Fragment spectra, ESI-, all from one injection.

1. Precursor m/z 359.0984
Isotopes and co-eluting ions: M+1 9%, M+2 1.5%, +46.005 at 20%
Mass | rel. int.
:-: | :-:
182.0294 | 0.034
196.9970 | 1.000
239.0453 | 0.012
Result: Best ion formula, uncertain: C15H19O10-. A better scan would help confirm this. Some main peaks are unassigned, so the spectrum may be mixed. tR 1978 s. CE 35.

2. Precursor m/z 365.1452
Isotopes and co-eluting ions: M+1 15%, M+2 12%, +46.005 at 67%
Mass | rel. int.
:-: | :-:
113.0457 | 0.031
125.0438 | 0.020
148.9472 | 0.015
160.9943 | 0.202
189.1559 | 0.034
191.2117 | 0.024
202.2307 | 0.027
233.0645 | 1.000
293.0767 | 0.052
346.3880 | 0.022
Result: Ion formula C15H25O10-; adduct and structure open. A better scan would help confirm this. tR 1956 s. CE 35.

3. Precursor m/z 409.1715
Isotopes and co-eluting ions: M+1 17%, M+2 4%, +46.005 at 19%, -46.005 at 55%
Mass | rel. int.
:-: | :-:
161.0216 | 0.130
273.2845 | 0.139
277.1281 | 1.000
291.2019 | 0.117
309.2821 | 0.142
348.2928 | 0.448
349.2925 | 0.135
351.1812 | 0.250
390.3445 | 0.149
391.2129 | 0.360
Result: Best ion formula, uncertain: C17H29O11-. Some main peaks are unassigned, so the spectrum may be mixed. tR 1947 s. CE 35.

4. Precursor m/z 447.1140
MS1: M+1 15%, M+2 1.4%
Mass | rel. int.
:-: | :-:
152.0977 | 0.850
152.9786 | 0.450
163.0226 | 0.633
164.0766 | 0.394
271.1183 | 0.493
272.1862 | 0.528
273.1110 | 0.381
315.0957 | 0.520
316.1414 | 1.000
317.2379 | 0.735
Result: Ion formula C18H23O13-; adduct and structure open. A better scan would help confirm this. Some main peaks are unassigned, so the spectrum may be mixed. tR 1935 s. CE 35.

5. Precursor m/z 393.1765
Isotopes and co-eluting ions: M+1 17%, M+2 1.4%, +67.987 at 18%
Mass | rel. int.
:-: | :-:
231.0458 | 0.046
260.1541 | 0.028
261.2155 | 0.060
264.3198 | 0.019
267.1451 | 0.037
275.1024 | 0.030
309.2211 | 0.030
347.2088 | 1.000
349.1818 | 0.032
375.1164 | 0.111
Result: Best ion formula, uncertain: C17H29O10-. A better scan would help confirm this. Some main peaks are unassigned, so the spectrum may be mixed. tR 1948 s. CE 35.

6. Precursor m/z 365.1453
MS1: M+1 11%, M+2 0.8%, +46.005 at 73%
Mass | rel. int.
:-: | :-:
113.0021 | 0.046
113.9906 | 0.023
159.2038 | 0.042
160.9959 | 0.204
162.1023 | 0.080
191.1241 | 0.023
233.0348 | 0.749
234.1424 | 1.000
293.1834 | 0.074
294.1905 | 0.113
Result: Best ion formula, uncertain: C15H25O10-. This ion alone may not settle the call. Some main peaks are unassigned, so the spectrum may be mixed. tR 1967 s. CE 35.

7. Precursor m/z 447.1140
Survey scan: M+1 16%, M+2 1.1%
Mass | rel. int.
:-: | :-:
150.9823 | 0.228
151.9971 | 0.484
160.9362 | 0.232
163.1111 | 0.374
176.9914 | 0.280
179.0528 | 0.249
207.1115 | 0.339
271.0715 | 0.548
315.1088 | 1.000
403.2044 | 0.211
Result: Ion formula C18H23O13-; adduct and structure open. A better scan would help confirm this. Some main peaks are unassigned, so the spectrum may be mixed. tR 1953 s. CE 35.

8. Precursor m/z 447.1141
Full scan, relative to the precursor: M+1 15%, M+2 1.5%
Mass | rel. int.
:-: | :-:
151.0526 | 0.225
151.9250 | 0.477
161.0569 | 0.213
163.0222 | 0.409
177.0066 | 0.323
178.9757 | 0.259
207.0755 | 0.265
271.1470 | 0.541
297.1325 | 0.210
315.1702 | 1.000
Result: Ion formula C18H23O13-; adduct and structure open. A better scan would help confirm this. Some main peaks are unassigned, so the spectrum may be mixed. tR 1955 s. CE 35.

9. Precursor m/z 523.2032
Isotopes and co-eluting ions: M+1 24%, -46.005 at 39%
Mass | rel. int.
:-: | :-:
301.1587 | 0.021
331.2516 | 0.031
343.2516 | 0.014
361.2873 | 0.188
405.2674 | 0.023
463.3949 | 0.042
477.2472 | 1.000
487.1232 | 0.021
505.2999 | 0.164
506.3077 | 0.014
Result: Ion formula C22H35O14-; adduct and structure open. A better scan would help confirm this. Some main peaks are unassigned, so the spectrum may be mixed. tR 1947 s. CE 35.

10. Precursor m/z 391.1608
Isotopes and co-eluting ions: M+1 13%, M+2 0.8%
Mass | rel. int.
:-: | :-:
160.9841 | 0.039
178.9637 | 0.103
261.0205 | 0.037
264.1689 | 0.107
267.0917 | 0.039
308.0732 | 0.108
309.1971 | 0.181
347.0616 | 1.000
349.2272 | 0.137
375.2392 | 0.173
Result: Best ion formula, uncertain: C17H27O10-. A better scan would help confirm this. Some main peaks are unassigned, so the spectrum may be mixed. tR 1973 s. CE 35.

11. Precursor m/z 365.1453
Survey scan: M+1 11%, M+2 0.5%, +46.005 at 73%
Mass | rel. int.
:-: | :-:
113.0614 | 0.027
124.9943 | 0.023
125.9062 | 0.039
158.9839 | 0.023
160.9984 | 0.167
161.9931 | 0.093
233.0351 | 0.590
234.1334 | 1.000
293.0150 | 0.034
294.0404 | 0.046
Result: Best ion formula, uncertain: C15H25O10-. This ion alone may not settle the call. tR 1971 s. CE 35.

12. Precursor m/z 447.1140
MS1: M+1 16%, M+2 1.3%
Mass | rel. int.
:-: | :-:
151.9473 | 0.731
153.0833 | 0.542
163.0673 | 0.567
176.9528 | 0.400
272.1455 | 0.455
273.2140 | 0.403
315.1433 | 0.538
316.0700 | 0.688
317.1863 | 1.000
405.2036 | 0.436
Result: Ion formula C18H23O13-; adduct and structure open. A better scan would help confirm this. Some main peaks are unassigned, so the spectrum may be mixed. tR 1939 s. CE 35.

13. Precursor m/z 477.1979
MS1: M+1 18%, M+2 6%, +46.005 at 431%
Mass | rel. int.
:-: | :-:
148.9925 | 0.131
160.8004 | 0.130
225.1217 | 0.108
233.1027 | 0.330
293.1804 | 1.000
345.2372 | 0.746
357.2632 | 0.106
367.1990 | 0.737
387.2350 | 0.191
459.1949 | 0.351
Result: Best ion formula, uncertain: C21H33O12-. This ion alone may not settle the call. tR 1959 s. CE 35.

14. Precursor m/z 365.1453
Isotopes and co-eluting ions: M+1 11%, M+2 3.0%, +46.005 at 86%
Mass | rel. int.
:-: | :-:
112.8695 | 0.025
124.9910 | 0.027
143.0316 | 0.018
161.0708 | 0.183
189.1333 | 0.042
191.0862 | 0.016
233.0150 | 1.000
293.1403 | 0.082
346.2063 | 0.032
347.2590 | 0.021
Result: Ion formula C15H25O10-; adduct and structure open. A better scan would help confirm this. Some main peaks are unassigned, so the spectrum may be mixed. tR 1958 s. CE 35.

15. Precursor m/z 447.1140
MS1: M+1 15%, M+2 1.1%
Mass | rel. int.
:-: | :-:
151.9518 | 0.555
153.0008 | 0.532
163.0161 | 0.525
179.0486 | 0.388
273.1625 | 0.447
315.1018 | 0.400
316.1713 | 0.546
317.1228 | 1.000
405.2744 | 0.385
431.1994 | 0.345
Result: Ion formula C18H23O13-; adduct and structure open. A better scan would help confirm this. Some main peaks are unassigned, so the spectrum may be mixed. tR 1937 s. CE 35.

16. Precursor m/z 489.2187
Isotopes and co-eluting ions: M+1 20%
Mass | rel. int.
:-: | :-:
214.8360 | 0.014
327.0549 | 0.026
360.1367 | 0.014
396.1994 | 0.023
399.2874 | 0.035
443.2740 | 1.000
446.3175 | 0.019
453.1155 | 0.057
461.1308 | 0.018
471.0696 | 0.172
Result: Ion formula C25H29N8OS-; adduct and structure open. A better scan would help confirm this. Some main peaks are unassigned, so the spectrum may be mixed. tR 1941 s. CE 35.

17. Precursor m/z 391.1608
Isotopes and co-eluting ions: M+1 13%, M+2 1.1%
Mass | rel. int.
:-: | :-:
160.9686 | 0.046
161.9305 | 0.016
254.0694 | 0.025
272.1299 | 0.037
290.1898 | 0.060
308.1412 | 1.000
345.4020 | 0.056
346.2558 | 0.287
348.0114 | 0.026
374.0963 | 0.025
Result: Best ion formula, uncertain: C17H27O10-. A better scan would help confirm this. Some main peaks are unassigned, so the spectrum may be mixed. tR 1976 s. CE 35.

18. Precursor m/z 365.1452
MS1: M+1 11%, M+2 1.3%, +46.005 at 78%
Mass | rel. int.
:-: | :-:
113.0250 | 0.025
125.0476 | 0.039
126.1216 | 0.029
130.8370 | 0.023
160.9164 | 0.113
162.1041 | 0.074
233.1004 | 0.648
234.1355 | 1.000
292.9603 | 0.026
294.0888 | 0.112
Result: Best ion formula, uncertain: C15H25O10-. This ion alone may not settle the call. Some main peaks are unassigned, so the spectrum may be mixed. tR 1969 s. CE 35.

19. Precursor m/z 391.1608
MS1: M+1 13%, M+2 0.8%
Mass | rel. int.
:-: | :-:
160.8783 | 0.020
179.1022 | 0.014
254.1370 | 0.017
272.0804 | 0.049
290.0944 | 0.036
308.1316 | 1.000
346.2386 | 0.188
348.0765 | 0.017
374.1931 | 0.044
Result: Best ion formula, uncertain: C17H27O10-. A better scan would help confirm this. Some main peaks are unassigned, so the spectrum may be mixed. tR 1974 s. CE 35.

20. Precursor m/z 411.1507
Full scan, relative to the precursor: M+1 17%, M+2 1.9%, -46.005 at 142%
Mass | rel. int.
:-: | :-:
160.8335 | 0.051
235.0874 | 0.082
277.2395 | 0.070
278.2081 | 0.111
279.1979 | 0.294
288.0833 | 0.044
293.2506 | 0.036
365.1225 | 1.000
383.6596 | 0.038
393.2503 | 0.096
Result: Ion formula C16H27O12-; adduct and structure open. This ion alone may not settle the call. Some main peaks are unassigned, so the spectrum may be mixed. tR 1960 s. CE 35.

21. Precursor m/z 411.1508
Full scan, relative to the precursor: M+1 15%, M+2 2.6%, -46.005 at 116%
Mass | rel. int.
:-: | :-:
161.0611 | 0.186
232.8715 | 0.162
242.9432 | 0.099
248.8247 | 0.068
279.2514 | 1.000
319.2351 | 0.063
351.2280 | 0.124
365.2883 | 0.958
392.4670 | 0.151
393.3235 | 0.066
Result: Ion formula C16H27O12-; adduct and structure open. This ion alone may not settle the call. Some main peaks are unassigned, so the spectrum may be mixed. tR 1958 s. CE 35.

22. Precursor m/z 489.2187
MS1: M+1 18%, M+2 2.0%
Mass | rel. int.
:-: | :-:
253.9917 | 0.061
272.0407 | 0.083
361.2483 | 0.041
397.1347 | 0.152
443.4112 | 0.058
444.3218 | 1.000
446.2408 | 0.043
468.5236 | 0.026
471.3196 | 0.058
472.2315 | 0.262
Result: Ion formula C25H29N8OS-; adduct and structure open. A better scan would help confirm this. Some main peaks are unassigned, so the spectrum may be mixed. tR 1952 s. CE 35.

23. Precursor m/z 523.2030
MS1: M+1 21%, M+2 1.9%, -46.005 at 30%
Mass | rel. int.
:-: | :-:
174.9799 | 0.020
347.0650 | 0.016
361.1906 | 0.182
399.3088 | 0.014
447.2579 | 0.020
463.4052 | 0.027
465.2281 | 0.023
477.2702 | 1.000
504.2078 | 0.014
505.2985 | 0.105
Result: Ion formula C22H35O14-; adduct and structure open. A better scan would help confirm this. Some main peaks are unassigned, so the spectrum may be mixed. tR 1949 s. CE 35.

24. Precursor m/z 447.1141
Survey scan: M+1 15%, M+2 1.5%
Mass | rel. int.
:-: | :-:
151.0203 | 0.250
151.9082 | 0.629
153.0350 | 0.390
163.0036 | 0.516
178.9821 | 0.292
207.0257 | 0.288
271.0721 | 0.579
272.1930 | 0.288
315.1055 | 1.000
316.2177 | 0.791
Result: Ion formula C18H23O13-; adduct and structure open. A better scan would help confirm this. tR 1956 s. CE 35.

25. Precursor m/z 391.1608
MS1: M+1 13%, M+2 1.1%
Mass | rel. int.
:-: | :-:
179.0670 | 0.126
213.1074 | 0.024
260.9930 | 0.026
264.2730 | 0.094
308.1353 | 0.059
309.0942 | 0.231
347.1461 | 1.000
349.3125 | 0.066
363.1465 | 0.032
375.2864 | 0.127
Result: Best ion formula, uncertain: C17H27O10-. A better scan would help confirm this. Some main peaks are unassigned, so the spectrum may be mixed. tR 1975 s. CE 35.

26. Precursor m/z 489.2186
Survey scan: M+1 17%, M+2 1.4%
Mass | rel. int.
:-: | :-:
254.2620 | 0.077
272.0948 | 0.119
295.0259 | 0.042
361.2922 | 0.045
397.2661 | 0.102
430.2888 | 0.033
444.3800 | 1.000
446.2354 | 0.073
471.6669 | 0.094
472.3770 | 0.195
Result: Ion formula C25H29N8OS-; adduct and structure open. A better scan would help confirm this. Some main peaks are unassigned, so the spectrum may be mixed. tR 1954 s. CE 35.

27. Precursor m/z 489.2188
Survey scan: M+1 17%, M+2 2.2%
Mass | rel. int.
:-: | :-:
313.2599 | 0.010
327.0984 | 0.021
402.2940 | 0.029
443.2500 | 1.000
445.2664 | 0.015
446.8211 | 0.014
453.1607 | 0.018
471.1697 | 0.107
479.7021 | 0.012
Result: Ion formula C25H29N8OS-; adduct and structure open. A better scan would help confirm this. Some main peaks are unassigned, so the spectrum may be mixed. tR 1944 s. CE 35.

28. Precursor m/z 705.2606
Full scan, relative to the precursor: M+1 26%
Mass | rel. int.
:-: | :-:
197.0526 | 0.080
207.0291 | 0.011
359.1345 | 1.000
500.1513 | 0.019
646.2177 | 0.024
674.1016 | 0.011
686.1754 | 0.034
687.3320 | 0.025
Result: Best ion formula, uncertain: C31H45O18-. A better scan would help confirm this. tR 1978 s. CE 35.
Annotated peaks: 359.1345 = C16H23O9-

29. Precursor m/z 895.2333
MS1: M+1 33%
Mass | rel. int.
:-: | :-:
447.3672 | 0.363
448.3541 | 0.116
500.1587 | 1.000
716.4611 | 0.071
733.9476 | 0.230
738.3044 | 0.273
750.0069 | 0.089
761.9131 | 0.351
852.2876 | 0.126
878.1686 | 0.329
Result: Best ion formula, uncertain: C36H47O26-. This ion alone may not settle the call. Some main peaks are unassigned, so the spectrum may be mixed. tR 1940 s. CE 35.

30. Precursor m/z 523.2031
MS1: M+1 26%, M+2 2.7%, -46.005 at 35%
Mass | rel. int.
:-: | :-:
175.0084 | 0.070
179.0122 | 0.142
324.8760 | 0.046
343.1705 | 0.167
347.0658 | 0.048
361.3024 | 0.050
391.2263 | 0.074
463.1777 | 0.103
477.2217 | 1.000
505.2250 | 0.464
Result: Ion formula C22H35O14-; adduct and structure open. A better scan would help confirm this. Some main peaks are unassigned, so the spectrum may be mixed. tR 1976 s. CE 35.

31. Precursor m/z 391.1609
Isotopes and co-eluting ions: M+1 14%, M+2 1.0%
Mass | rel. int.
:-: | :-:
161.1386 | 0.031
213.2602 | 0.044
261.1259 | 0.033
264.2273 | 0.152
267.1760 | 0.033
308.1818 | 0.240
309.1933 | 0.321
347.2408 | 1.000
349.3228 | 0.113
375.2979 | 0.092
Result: Best ion formula, uncertain: C17H27O10-. A better scan would help confirm this. Some main peaks are unassigned, so the spectrum may be mixed. tR 1971 s. CE 35.

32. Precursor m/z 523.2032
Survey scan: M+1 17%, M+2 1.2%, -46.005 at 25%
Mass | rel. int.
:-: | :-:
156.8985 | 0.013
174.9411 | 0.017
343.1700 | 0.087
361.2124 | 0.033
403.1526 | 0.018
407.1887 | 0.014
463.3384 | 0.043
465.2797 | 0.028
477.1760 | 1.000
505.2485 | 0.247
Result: Ion formula C22H35O14-; adduct and structure open. A better scan would help confirm this. Some main peaks are unassigned, so the spectrum may be mixed. tR 1973 s. CE 35.

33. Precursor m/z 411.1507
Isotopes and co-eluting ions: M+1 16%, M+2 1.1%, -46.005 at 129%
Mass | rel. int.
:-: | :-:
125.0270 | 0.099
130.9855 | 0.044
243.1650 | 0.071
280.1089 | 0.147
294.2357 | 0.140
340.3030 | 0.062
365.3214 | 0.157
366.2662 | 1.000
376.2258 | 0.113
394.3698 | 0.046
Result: Best ion formula, uncertain: C16H27O12-. A better scan would help confirm this. Some main peaks are unassigned, so the spectrum may be mixed. tR 1969 s. CE 35.

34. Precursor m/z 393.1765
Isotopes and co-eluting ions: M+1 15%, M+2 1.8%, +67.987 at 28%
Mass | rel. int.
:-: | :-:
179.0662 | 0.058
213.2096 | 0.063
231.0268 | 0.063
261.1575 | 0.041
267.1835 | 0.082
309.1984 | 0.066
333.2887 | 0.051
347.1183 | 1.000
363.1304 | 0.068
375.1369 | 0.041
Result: Best ion formula, uncertain: C17H29O10-. A better scan would help confirm this. Some main peaks are unassigned, so the spectrum may be mixed. tR 1947 s. CE 35.

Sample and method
Listed for the study as a whole: Petroselinum crispum, blank sample
MS platform: LTQ-FT (Thermo Fisher Scientific)
Sample metadata: treatment: greenhouse grown, 34S labeled; tissue: shoot; organism: Petroselinum crispum
Data set: LC-MS analysis of parsley
